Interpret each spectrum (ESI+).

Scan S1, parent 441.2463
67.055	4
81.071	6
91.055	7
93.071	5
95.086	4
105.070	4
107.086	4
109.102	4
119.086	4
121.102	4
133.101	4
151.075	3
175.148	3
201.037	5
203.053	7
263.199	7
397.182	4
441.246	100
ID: Low-mass fragments fit 133.101 C10H13+, 121.102 C9H13+, 119.086 C9H11+, 109.102 C8H13+, 107.086 C8H11+, 105.070 C8H9+, 95.086 C7H11+, 93.071 C7H9+, 91.055 C7H7+, 81.071 C6H9+. Often a marker: 91.055 (benzyl or tropylium); isomers are possible. No confident formula. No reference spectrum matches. CE 27.5.

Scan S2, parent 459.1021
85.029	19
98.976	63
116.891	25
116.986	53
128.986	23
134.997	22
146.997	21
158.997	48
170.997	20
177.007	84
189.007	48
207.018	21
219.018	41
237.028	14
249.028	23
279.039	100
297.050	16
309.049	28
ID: Losses from the precursor: C6H10O5 to 297.050, C6H12O6 to 279.039, C12H20O10 to 134.997. Low-mass fragments fit 85.029 C4H5O2+. No confident formula. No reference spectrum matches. CE 27.5.

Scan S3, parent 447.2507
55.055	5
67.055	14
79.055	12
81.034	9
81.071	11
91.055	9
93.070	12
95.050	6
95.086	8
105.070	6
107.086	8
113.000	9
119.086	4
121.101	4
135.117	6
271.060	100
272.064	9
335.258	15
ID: Low-mass fragments fit 135.117 C10H15+, 107.086 C8H11+, 105.070 C8H9+, 95.086 C7H11+, 95.050 C6H7O+, 93.070 C7H9+, 91.055 C7H7+, 81.071 C6H9+, 81.034 C5H5O+, 79.055 C6H7+, 67.055 C5H7+. No confident formula. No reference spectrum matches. CE 27.5.

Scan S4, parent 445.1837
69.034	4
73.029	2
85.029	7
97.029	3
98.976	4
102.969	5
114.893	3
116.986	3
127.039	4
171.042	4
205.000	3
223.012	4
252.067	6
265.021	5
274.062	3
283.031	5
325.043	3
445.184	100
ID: Low-mass fragments fit 127.039 C6H7O3+, 97.029 C5H5O2+, 85.029 C4H5O2+, 73.029 C3H5O2+. No confident formula. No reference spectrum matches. CE 27.5.

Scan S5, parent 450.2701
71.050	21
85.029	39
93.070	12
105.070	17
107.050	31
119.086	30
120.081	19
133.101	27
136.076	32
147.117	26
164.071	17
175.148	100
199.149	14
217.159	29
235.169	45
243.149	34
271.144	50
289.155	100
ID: Best ion formula, uncertain: C21H40NO9+. CE 27.5.
Peaks: 71.050 = C4H7O+; 85.029 = C4H5O2+; 93.070 = C7H9+; 105.070 = C8H9+; 107.050 = C7H7O+; 119.086 = C9H11+; 133.101 = C10H13+; 147.117 = C11H15+; 164.071 = C9H10NO2+; 175.148 = C13H19+; 199.149 = C15H19+; 217.159 = C15H21O+; 235.169 = C15H23O2+

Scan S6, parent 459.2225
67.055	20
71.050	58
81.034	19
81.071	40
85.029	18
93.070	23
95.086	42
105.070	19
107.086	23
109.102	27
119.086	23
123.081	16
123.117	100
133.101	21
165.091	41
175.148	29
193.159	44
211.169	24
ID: C22H35O10+; most likely C22H34O10 as [M+H]+. No structure assigned. CE 27.5.
Peaks: 67.055 = C5H7+; 71.050 = C4H7O+; 81.034 = C5H5O+; 81.071 = C6H9+; 85.029 = C4H5O2+; 93.070 = C7H9+; 95.086 = C7H11+; 105.070 = C8H9+; 107.086 = C8H11+; 109.102 = C8H13+; 119.086 = C9H11+; 123.081 = C8H11O+; 123.117 = C9H15+; 133.101 = C10H13+; 165.091 = C10H13O2+; 175.148 = C13H19+; 193.159 = C13H21O+; 211.169 = C13H23O2+

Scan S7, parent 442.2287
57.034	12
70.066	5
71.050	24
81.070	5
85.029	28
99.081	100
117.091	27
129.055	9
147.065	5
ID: C18H36NO11+; most likely C18H32O11 as [M+NH4]+. No structure assigned. CE 27.5.
Peaks: 57.034 = C3H5O+; 71.050 = C4H7O+; 81.070 = C6H9+; 85.029 = C4H5O2+; 99.081 = C6H11O+; 117.091 = C6H13O2+; 129.055 = C6H9O3+; 147.065 = C6H11O4+

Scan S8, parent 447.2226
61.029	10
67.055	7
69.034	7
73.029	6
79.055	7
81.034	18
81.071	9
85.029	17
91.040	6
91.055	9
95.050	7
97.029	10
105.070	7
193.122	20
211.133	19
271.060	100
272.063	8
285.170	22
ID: Losses from the precursor: C6H10O5 to 285.170. Low-mass fragments fit 105.070 C8H9+, 97.029 C5H5O2+, 95.050 C6H7O+, 91.055 C7H7+, 91.040 C3H7O3+, 85.029 C4H5O2+, 81.071 C6H9+, 81.034 C5H5O+, 79.055 C6H7+, 73.029 C3H5O2+. Tentative formulas, best first: C22H31N4O6+ (score 0.10, explains 84%). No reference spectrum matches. CE 27.5.

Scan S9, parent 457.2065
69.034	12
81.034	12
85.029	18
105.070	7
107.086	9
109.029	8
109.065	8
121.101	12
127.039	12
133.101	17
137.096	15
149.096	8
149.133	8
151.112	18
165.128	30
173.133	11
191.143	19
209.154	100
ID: Best ion formula, uncertain: C22H33O10+. The call may need more than this one scan. CE 27.5.
Peaks: 69.034 = C4H5O+; 81.034 = C5H5O+; 85.029 = C4H5O2+; 105.070 = C8H9+; 107.086 = C8H11+; 109.029 = C6H5O2+; 109.065 = C7H9O+; 121.101 = C9H13+; 127.039 = C6H7O3+; 133.101 = C10H13+; 137.096 = C9H13O+; 149.096 = C10H13O+; 149.133 = C11H17+; 151.112 = C10H15O+; 165.128 = C11H17O+; 173.133 = C13H17+; 191.143 = C13H19O+; 209.154 = C13H21O2+

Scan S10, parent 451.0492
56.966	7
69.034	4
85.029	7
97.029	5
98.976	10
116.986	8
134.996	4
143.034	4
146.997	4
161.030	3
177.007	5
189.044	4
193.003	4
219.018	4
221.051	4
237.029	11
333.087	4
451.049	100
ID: Low-mass fragments fit 97.029 C5H5O2+, 85.029 C4H5O2+, 69.034 C4H5O+. No confident formula. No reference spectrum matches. CE 27.5.

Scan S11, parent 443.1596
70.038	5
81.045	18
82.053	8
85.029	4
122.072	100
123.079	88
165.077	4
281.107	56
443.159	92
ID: Best ion formula, uncertain: C18H27N4O7S+. CE 27.5.
Peaks: 81.045 = C4H5N2+; 85.029 = C4H5O2+; 122.072 = C6H8N3+; 123.079 = C6H9N3+•; 165.077 = C7H9N4O+; 281.107 = C12H17N4O2S+ (loss of C6H10O5); 443.159 = precursor
Possible structures for C18H26N4O7S [M+H]+ (probability): 0.17 Cc1ncc(Cn2c(C)c(CCOC3OC(CO)C(O)C(O)C3O)sc2=O)c(N)n1 (in silico); 0.83 not listed

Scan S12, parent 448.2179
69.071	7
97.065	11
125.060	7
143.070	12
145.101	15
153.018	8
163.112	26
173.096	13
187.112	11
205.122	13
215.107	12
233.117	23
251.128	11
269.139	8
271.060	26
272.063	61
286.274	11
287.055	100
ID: Best ion formula, uncertain: C20H34NO10+. CE 27.5.

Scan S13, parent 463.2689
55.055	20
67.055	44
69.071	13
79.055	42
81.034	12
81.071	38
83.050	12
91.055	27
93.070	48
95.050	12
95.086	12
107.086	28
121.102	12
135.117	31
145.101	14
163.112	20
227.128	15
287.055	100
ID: Low-mass fragments fit 145.101 C11H13+, 135.117 C10H15+, 121.102 C9H13+, 107.086 C8H11+, 95.086 C7H11+, 95.050 C6H7O+, 93.070 C7H9+, 91.055 C7H7+, 83.050 C5H7O+, 81.071 C6H9+, 81.034 C5H5O+, 79.055 C6H7+. Often a marker: 91.055 (benzyl or tropylium); isomers are possible. No confident formula. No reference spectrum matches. CE 27.5.

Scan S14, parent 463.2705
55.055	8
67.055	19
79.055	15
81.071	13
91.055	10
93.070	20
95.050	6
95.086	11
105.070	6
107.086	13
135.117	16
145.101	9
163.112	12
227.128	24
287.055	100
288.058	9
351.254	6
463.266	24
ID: Low-mass fragments fit 145.101 C11H13+, 135.117 C10H15+, 107.086 C8H11+, 105.070 C8H9+, 95.086 C7H11+, 95.050 C6H7O+, 93.070 C7H9+, 91.055 C7H7+, 81.071 C6H9+, 79.055 C6H7+. No confident formula. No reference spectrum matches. CE 27.5.

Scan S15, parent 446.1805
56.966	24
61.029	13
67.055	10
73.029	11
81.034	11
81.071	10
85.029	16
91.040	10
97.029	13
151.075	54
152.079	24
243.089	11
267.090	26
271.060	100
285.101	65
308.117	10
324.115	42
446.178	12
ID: Low-mass fragments fit 97.029 C5H5O2+, 91.040 C3H7O3+, 85.029 C4H5O2+, 81.071 C6H9+, 81.034 C5H5O+, 73.029 C3H5O2+, 67.055 C5H7+. No confident formula. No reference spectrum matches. CE 27.5.

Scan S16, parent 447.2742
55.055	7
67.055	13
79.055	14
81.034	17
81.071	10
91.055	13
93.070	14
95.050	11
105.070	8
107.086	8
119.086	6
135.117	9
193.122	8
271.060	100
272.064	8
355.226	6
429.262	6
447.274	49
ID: The ion is C26H39O6+. CE 27.5.

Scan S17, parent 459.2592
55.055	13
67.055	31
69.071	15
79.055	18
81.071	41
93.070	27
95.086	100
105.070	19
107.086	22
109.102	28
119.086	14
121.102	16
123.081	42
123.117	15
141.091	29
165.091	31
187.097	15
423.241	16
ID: Best ion formula, uncertain: C23H39O9+. CE 27.5.
Peaks: 55.055 = C4H7+; 67.055 = C5H7+; 69.071 = C5H9+; 79.055 = C6H7+; 81.071 = C6H9+; 93.070 = C7H9+; 95.086 = C7H11+; 105.070 = C8H9+; 107.086 = C8H11+; 109.102 = C8H13+; 119.086 = C9H11+; 121.102 = C9H13+; 123.081 = C8H11O+; 123.117 = C9H15+; 141.091 = C8H13O2+; 165.091 = C10H13O2+; 187.097 = C9H15O4+

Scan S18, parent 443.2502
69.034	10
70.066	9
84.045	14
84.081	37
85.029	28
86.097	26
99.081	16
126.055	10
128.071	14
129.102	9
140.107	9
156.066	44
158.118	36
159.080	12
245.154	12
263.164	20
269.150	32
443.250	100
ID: Low-mass fragments fit 158.118 C8H16NO2+, 129.102 C6H13N2O+, 128.071 C6H10NO2+, 126.055 C6H8NO2+, 99.081 C6H11O+, 86.097 C5H12N+, 85.029 C4H5O2+, 84.081 C5H10N+, 84.045 C4H6NO+, 70.066 C4H8N+. Often a marker: 86.097 (leucine or isoleucine immonium), 84.081 (lysine or pipecolate immonium), 84.045 (glutamate or glutamine fragment); isomers are possible. Tentative formulas, best first: C20H35N4O7+ (score 0.18, explains 93%). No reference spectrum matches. CE 27.5.

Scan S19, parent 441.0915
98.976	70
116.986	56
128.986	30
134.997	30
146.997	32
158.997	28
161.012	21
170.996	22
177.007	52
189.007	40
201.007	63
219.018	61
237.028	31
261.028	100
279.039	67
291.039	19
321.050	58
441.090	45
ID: Likely metal adduct ion. CE 27.5.

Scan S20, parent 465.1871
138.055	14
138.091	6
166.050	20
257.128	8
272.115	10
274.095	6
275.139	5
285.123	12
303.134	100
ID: Losses from the precursor: C6H10O5 to 303.134, C6H12O6 to 285.123. Tentative formulas, best first: C22H29N2O9+ (score 0.71, explains 92%). If right, neutral C22H28N2O9, [M+H]+. If C22H29N2O9+: fragments: 303.134 C16H19N2O4+, 285.123 C16H17N2O3+, 275.139 C15H19N2O3+, 257.128 C15H17N2O2+, 166.050 C8H8NO3+, 138.091 C8H12NO+, 138.055 C7H8NO2+. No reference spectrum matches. CE 27.5.

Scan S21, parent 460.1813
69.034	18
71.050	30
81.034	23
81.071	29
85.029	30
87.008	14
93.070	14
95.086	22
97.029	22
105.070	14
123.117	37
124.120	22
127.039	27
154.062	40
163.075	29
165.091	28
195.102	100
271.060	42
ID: Best ion formula, uncertain: C20H30NO11+. The call may need more than this one scan. CE 27.5.
Peaks: 69.034 = C4H5O+; 71.050 = C4H7O+; 81.034 = C5H5O+; 81.071 = C6H9+; 85.029 = C4H5O2+; 87.008 = C3H3O3+; 93.070 = C7H9+; 95.086 = C7H11+; 97.029 = C5H5O2+; 105.070 = C8H9+; 123.117 = C9H15+; 127.039 = C6H7O3+; 154.062 = C8H10O3+•; 163.075 = C10H11O2+; 165.091 = C10H13O2+; 195.102 = C11H15O3+

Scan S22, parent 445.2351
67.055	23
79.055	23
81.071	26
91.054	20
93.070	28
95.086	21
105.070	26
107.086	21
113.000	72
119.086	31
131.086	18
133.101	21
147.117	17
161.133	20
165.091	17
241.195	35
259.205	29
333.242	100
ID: C22H38O7P+; most likely C22H37O7P as [M+H]+. No structure assigned. CE 27.5.
Peaks: 67.055 = C5H7+; 79.055 = C6H7+; 81.071 = C6H9+; 91.054 = C7H7+; 93.070 = C7H9+; 95.086 = C7H11+; 105.070 = C8H9+; 107.086 = C8H11+; 113.000 = CH6O4P+; 119.086 = C9H11+; 131.086 = C10H11+; 133.101 = C10H13+; 147.117 = C11H15+; 161.133 = C12H17+; 165.091 = C10H13O2+; 241.195 = C18H25+; 259.205 = C18H27O+ (loss of C4H11O6P); 333.242 = C21H33O3+ (loss of CH5O4P)
Possible structures for C22H37O7P [M+H]+ (probability): 0.08 CCC=CCC=CCC=CCC=CCCCCC(=O)OCC(O)COP(=O)(O)OC (in silico); 0.03 CCC=CCC=CCC=CCC=CCCCCC(=O)OC(CO)COP(=O)(O)OC (in silico); 0.89 not listed

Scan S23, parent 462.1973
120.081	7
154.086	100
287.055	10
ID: C20H32NO11+; most likely C20H31NO11 as [M+H]+. No structure assigned. CE 27.5.
Peaks: 120.081 = C8H10N+; 154.086 = C8H12NO2+

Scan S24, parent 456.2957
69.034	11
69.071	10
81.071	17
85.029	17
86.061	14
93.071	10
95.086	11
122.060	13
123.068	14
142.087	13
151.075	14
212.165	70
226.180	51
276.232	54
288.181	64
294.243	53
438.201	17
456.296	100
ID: Best ion formula, uncertain: C24H42NO7+. CE 27.5.
Peaks: 69.034 = C4H5O+; 69.071 = C5H9+; 81.071 = C6H9+; 85.029 = C4H5O2+; 86.061 = C4H8NO+; 93.071 = C7H9+; 95.086 = C7H11+; 122.060 = C7H8NO+; 123.068 = C7H9NO+•; 142.087 = C7H12NO2+; 151.075 = C9H11O2+; 212.165 = C12H22NO2+; 226.180 = C13H24NO2+; 276.232 = C18H30NO+ (loss of C6H12O6); 288.181 = C14H26NO5+ (loss of C10H16O2); 294.243 = C18H32NO2+ (loss of C6H10O5); 456.296 = precursor

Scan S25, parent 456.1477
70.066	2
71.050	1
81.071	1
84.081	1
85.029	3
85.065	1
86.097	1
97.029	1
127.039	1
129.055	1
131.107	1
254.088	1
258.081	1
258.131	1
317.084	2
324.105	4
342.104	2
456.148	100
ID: Best ion formula, uncertain: C18H27NNaO11+. CE 27.5.
Peaks: 70.066 = C4H8N+; 71.050 = C4H7O+; 81.071 = C6H9+; 84.081 = C5H10N+; 85.029 = C4H5O2+; 85.065 = C5H9O+; 86.097 = C5H12N+; 97.029 = C5H5O2+; 127.039 = C6H7O3+; 129.055 = C6H9O3+; 131.107 = C7H15O2+; 254.088 = C8H16NO8+; 258.131 = C10H21NNaO5+ (loss of C8H6O6); 317.084 = C11H18NaO9+ (loss of C7H9NO2); 324.105 = C13H19NNaO7+ (loss of C5H8O4); 342.104 = C11H20NO11+ (loss of C7H7Na); 456.148 = precursor

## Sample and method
Study organism: Causonis japonica
Instrument: Q Exactive
Project: Reference metabolome of Causonis japonica, several tissues, redundant spectra removed
